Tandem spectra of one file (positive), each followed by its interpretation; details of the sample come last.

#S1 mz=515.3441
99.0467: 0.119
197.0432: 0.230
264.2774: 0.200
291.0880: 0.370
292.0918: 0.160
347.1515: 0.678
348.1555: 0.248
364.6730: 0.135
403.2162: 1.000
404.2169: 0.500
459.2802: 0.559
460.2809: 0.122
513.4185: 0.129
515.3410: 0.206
Neutral losses: C4H8 to 459.2802. No confident formula. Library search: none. Retention 11.1 min.

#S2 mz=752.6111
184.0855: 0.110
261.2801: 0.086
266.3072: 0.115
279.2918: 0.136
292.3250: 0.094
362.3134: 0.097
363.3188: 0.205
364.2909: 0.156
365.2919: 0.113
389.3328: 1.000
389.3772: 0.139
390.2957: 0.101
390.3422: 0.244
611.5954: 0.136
Neutral losses: C2H8NO4P to 611.5954. No confident formula. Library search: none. Retention 13.0 min.

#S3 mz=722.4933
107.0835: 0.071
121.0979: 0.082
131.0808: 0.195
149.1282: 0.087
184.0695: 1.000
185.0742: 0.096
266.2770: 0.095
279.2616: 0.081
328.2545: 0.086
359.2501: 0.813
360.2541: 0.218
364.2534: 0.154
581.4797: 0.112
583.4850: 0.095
Best ion formula, uncertain: C37H73NO10P+. This spectrum alone may not be enough to confirm it. Retention 11.8 min.

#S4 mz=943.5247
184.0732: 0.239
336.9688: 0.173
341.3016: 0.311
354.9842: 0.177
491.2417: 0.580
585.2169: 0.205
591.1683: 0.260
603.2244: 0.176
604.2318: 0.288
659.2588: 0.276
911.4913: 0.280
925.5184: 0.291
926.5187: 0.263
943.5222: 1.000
Neutral losses: H2O to 925.5184, CH4O to 911.4913. No confident formula. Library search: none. Retention 7.8 min.

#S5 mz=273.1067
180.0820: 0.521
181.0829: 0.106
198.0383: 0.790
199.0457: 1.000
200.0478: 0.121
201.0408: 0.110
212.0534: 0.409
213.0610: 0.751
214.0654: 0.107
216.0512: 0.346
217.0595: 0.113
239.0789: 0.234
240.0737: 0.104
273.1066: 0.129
Ranked ion formulas (unconfirmed): C11H17N2O6+ (score 0.40, explains 73%). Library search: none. Retention 2.7 min.

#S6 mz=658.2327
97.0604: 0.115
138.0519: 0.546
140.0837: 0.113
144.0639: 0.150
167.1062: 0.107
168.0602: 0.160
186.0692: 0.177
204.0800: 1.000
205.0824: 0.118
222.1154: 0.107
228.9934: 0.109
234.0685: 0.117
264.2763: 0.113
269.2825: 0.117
Best ion formula, uncertain: C29H40NO16+. Retention 11.5 min.
Fragment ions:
- 204.0800: C15H10N+
- 167.1062: C10H15O2+
- 144.0639: C6H10NO3+

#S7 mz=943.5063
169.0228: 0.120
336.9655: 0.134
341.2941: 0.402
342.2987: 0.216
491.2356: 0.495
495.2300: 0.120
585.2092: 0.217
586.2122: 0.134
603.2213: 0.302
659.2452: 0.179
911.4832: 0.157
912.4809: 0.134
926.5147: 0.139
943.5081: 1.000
Neutral losses: CH4O to 911.4832. Fragments with one fitting formula: 169.0228 C6H5N2O4+. No confident formula. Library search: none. Retention 7.7 min.

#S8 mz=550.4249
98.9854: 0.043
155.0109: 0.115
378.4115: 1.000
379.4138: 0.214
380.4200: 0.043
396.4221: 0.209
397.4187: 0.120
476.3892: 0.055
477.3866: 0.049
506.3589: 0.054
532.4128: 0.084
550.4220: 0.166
C29H61NO6P+; most likely C29H60NO6P as [M+H]+. No structure assigned. Class: Glycerophospholipids. Retention 10.0 min.
Fragment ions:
- 550.4220: C29H61NO6P+ (precursor)
- 532.4128: C29H59NO5P+ (H2O lost)
- 506.3589: C26H53NO6P+ (C3H8 lost)
- 476.3892: C26H55NO4P+ (C3H6O2 lost)
- 396.4221: C26H54NO+
- 378.4115: C26H52N+
- 155.0109: C3H8O5P+
- 98.9854: H4O4P+

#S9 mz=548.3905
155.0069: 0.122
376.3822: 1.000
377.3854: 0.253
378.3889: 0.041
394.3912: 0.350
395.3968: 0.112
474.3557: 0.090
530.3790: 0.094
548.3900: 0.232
Ranked ion formulas (unconfirmed): C27H54N3O8+ (score 0.43, explains 78%). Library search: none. Retention 9.1 min.

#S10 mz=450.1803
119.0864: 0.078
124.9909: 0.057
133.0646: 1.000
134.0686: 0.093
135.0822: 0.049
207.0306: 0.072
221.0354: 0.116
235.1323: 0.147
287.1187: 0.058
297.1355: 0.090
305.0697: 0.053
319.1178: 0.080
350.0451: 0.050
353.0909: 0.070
Ranked ion formulas (unconfirmed): C19H32NO9S+ (score 0.10, explains 87%). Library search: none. Retention 4.6 min.

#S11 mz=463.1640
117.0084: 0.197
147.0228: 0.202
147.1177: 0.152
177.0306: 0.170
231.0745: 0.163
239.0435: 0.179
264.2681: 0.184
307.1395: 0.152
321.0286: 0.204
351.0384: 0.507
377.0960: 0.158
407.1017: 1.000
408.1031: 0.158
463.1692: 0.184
Neutral losses: C4H8 to 407.1017. No confident formula. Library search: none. Retention 4.8 min.

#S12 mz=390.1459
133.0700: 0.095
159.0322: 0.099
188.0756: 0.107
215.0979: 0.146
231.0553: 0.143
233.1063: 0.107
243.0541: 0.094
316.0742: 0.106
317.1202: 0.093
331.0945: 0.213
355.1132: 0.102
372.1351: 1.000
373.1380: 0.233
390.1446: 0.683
Best ion formula, uncertain: C19H21FN3O5+. Retention 4.7 min.
Fragment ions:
- 390.1446: C19H21FN3O5+ (precursor)
- 372.1351: C19H19FN3O4+ (H2O lost)
- 331.0945: C18H16FO5+ (CH5N3 lost)
- 317.1202: C18H18FO4+ (CH3N3O lost)
- 316.0742: C15H11FN3O4+ (C4H10O lost)
- 231.0553: C12H8FN2O2+
- 215.0979: C13H12FN2+
Chance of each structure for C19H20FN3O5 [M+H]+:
- COc1c(N2CCC(=NO)CC2)c(F)cc2c(=O)c(C(=O)O)cn(C3CC3)c12 21%
- none of these 79%

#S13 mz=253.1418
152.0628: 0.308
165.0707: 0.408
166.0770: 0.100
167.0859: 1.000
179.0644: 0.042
Best ion formula, uncertain: C14H21O4+. A better scan would help confirm this. Retention 3.1 min.
Fragment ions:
- 167.0859: C13H11+ (CH10O4 lost)
- 165.0707: C13H9+ (CH12O4 lost)

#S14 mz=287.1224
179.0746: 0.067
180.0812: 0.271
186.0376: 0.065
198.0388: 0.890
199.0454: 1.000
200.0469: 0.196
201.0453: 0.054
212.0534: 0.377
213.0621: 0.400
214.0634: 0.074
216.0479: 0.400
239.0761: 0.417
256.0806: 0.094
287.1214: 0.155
Best ion formula, uncertain: C16H19N2OS+. Class: Benzothiazines. Retention 2.7 min.
Fragment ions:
- 287.1214: C16H19N2OS+ (precursor)
- 256.0806: C15H14NOS+ (CH5N lost)
- 216.0479: C12H10NOS+ (C4H9N lost)
- 212.0534: C13H10NS+ (C3H9NO lost)
- 198.0388: C12H8NS+ (C4H11NO lost)
- 186.0376: C11H8NS+
- 180.0812: C13H10N+
Chance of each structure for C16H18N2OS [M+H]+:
- N-methyl-1-(5-oxophenothiazin-10-yl)propan-2-amine, CNC(C)CN1c2ccccc2S(=O)c2ccccc21 36%
- none of these 64%

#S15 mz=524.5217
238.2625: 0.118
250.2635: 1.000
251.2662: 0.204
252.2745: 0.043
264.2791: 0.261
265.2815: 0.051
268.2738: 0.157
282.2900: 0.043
Ranked ion formulas (unconfirmed): C37H66N+ (score 0.50, explains 38%). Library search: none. Retention 12.6 min.

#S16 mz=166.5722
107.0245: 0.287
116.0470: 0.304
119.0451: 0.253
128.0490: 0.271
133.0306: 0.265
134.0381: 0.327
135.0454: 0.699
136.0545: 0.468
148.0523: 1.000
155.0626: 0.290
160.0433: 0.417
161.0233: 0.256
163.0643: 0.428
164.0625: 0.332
No confident formula. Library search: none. Retention 2.6 min.

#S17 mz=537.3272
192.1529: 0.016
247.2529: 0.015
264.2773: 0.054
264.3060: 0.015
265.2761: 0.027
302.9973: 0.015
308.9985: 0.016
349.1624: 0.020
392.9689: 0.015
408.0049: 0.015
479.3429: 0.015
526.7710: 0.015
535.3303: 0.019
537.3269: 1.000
No confident formula. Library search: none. Retention 11.1 min.

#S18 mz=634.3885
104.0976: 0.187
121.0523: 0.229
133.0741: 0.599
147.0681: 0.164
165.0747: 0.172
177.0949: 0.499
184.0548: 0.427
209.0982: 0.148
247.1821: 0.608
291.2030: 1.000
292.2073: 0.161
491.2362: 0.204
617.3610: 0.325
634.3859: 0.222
Neutral losses: NH3 to 617.3610. Ranked ion formulas (unconfirmed): C34H56N3O6S+ (score 0.14, explains 96%). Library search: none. Retention 6.8 min.

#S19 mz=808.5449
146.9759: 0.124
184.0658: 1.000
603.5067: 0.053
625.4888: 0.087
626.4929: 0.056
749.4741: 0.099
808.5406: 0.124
Best ion formula, uncertain: C43H80NNaO9P+. Another ion of the same compound would help confirm this. Retention 10.7 min.
Fragment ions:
- 808.5406: C43H80NNaO9P+ (precursor)
- 749.4741: C40H71NaO9P+ (C3H9N lost)

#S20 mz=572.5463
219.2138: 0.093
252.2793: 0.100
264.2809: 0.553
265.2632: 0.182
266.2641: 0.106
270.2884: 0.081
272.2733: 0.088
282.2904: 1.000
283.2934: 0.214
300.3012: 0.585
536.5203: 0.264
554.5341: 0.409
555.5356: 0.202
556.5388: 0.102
Neutral losses: H2O to 554.5341. Ranked ion formulas (unconfirmed): C38H70NO2+ (score 0.63, explains 62%). The first would be C38H69NO2 as [M+H]+. If C38H70NO2+: fragment formulas: 554.5341 C38H68NO+, 536.5203 C38H66N+. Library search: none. Retention 11.9 min.

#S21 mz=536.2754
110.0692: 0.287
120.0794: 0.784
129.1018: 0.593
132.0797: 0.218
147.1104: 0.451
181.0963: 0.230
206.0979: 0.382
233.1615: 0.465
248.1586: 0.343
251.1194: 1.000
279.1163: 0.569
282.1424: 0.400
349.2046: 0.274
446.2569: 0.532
No confident formula. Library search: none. Retention 2.8 min.

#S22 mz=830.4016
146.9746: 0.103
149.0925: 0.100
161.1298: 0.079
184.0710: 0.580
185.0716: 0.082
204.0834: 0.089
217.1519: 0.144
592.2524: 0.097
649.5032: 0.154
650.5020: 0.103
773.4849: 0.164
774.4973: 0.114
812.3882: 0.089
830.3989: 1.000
Neutral losses: H2O to 812.3882. No confident formula. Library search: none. Retention 9.4 min.

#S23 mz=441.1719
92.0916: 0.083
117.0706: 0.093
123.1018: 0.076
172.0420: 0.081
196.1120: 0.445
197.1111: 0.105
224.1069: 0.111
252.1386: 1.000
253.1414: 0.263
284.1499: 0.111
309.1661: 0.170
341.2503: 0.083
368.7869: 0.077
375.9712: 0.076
Fragments with one fitting formula: 117.0706 C9H9+. No confident formula. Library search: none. Retention 3.9 min.

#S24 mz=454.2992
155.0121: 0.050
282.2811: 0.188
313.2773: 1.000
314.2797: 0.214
Tentatively the lipid LPE 16:0 (C21H44NO7P, [M+H]+). Much of the strong signal is not assigned to this ion. Retention 5.9 min.

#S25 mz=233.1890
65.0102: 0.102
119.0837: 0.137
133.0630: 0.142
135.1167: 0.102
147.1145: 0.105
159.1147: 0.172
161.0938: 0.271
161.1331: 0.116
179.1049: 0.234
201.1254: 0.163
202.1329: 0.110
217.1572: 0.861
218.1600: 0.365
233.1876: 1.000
Best ion formula, uncertain: C16H25O+. This spectrum alone may not be enough to confirm it. Retention 7.1 min.

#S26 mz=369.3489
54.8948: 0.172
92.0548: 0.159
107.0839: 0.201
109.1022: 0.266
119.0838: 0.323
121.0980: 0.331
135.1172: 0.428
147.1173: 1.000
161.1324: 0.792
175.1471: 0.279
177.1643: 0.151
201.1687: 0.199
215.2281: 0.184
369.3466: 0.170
Best ion formula, uncertain: C27H45+. This spectrum alone may not be enough to confirm it. Much of the strong signal is not assigned to this ion. Retention 8.7 min.

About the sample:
Sample origin: Homo sapiens
Acquired on: maXis
Preparation in this study: 2013 protocol into aqueous and organic fractions; UPLC-QTOF MS on a maXis instrument.
Sample metadata: material: gastrointestinal mucosal biopsy or stool; method: organic extract, maXis
Title: Human dataset
